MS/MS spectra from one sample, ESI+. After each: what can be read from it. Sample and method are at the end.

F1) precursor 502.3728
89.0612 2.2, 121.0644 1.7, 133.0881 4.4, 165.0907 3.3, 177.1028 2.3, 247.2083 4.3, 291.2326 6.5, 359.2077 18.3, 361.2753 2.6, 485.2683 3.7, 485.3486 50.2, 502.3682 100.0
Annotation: Losses from the precursor: NH3 to 485.3486. No confident formula. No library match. tR 93 s.

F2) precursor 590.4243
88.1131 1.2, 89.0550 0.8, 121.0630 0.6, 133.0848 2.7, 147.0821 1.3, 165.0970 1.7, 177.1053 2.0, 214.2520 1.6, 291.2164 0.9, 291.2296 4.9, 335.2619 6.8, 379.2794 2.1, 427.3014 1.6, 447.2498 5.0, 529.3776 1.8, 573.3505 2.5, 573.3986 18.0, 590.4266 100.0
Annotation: Losses from the precursor: NH3 to 573.3986. Tentative composition C31H60NO9+. A better scan would help confirm this. tR 94 s.

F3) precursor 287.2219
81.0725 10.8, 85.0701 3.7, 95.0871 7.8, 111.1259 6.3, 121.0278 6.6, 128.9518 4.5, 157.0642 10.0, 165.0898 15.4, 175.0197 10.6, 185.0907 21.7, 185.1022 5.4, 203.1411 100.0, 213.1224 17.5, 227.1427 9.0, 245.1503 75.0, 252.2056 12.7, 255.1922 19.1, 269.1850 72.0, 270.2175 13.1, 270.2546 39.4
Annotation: Tentative composition C16H31O4+. A better scan would help confirm this. tR 95 s.

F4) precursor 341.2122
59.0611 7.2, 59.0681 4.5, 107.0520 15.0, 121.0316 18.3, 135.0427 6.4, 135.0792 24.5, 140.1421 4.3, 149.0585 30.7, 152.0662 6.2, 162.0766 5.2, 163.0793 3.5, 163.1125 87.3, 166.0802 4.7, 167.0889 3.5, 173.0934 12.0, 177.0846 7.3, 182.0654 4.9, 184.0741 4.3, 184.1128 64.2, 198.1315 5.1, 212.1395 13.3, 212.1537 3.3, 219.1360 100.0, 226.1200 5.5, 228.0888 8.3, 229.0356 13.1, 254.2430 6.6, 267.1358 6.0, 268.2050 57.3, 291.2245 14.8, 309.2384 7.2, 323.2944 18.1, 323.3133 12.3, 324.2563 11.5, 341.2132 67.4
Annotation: Tentative composition C22H29O3+. A better scan would help confirm this. tR 95 s.

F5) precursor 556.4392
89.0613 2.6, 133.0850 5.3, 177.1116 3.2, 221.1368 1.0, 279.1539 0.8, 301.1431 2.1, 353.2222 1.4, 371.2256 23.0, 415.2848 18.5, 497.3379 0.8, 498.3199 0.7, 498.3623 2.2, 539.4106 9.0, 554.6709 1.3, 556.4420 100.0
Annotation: [M+NH4]+ of C28H58O9; a weak lead is Octaethylene glycol monododecyl ether, CCCCCCCCCCCCOCCOCCOCCOCCOCCOCCOCCOCCO or something close to it. Class: Organooxygen compounds. A better scan would help confirm this. Confidence 0.54. tR 97 s.
Ranked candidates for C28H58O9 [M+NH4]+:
  Octaethylene glycol monododecyl ether, CCCCCCCCCCCCOCCOCCOCCOCCOCCOCCOCCOCCO (0.54)
  CCCCCCCCCCC(C)OCCOCCOCCOCCOCCOCCOCCOCCO (in silico) (0.03)
  other (0.43)

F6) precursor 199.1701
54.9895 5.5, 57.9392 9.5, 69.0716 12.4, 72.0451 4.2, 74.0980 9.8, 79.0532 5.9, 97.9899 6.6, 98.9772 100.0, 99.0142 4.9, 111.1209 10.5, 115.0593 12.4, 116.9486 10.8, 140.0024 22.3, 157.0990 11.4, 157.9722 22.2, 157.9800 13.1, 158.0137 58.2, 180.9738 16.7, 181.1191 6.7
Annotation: Tentative composition C12H23O2+. This spectrum alone may not be enough to confirm it. Some main peaks are unassigned, so the spectrum may be mixed. tR 97 s.

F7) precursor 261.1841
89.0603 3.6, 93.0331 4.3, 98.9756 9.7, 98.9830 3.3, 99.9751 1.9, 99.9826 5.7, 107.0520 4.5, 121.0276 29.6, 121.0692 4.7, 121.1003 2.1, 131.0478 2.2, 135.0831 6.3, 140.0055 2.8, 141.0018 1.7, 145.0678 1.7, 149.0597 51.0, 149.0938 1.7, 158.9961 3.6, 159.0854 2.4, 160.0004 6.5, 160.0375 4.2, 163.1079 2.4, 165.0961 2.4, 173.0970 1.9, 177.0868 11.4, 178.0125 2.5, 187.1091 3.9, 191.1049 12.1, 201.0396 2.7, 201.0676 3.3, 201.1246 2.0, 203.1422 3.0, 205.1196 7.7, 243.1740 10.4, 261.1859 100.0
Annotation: Losses from the precursor: H2O to 243.1740. Formula candidates: C17H25O2+ 0.86. If C17H25O2+: fragment formulas: 149.0597 C9H9O2+, 121.0276 C7H5O2+. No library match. tR 97 s.

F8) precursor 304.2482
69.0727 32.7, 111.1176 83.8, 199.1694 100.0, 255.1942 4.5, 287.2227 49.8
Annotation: Losses from the precursor: NH3 to 287.2227. Peaks explained: 199.1694 C12H23O2+, 111.1176 C8H15+. [M+NH4]+ of C16H30O4, probably 2,2,4-Trimethyl-1,3-pentadienol diisobutyrate, CC(C)C(=O)OCC(C)(C)C(OC(=O)C(C)C)C(C)C. Class: Carboxylic acids and derivatives. Confidence 0.89. tR 98 s.
Ranked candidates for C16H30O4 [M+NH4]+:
  2,2,4-Trimethyl-1,3-pentadienol diisobutyrate, CC(C)C(=O)OCC(C)(C)C(OC(=O)C(C)C)C(C)C (0.89)
  other (0.11)

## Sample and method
Organism: Mus musculus
Material: dorsal root ganglia
Strain: C57BL/6
Time: 16 weeks of age
Treatment: high-fat diet
Project: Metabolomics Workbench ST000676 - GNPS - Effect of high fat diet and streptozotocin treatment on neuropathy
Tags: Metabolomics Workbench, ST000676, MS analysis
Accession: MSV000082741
